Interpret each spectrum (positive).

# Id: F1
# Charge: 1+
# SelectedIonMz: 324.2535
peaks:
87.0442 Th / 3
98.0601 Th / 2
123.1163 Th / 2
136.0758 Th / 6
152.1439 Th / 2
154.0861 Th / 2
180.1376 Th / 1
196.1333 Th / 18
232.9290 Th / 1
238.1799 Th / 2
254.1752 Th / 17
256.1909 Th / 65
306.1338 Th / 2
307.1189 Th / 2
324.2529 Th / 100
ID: Tentative composition C19H34NO3+. Estimated probability 0.89. Retention 4.6 min.
Peaks:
  324.2529: C19H34NO3+ (precursor)
  256.1909: C14H26NO3+ (loss of C5H8)
  254.1752: C14H24NO3+ (loss of C5H10)
  196.1333: C11H18NO2+
  136.0758: C8H10NO+
  87.0442: C4H7O2+

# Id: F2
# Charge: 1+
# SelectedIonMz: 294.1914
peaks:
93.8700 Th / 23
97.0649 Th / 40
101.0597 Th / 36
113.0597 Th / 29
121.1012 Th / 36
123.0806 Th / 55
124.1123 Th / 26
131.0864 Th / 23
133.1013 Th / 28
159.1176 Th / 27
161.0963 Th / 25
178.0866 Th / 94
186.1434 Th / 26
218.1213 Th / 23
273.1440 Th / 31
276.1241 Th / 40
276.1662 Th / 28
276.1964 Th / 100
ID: Tentative composition C13H28NO6+. The call may need more than this one scan. Estimated probability 0.56. Retention 4.7 min.
Peaks:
  178.0866: C10H12NO2+
  161.0963: C11H13O+
  159.1176: C12H15+
  133.1013: C10H13+
  131.0864: C10H11+
  123.0806: C8H11O+
  121.1012: C9H13+
  113.0597: C6H9O2+
  101.0597: C5H9O2+
  97.0649: C6H9O+

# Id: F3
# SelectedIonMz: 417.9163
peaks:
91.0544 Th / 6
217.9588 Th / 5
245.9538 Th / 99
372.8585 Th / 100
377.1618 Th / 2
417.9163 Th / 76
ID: Likely inorganic or metal-containing ion. Estimated probability 0.80. Retention 4.7 min.

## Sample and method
Source given for the study: environmental samples
MS platform: Q Exactive
Study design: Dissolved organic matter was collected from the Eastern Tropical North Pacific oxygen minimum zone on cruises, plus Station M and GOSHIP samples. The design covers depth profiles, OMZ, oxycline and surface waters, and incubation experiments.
Extract: solid phase extraction (PPL), methanol
Material: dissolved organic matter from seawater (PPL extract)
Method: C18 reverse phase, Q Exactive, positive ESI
Study: Lab ETNP 2017 and 2018
MassIVE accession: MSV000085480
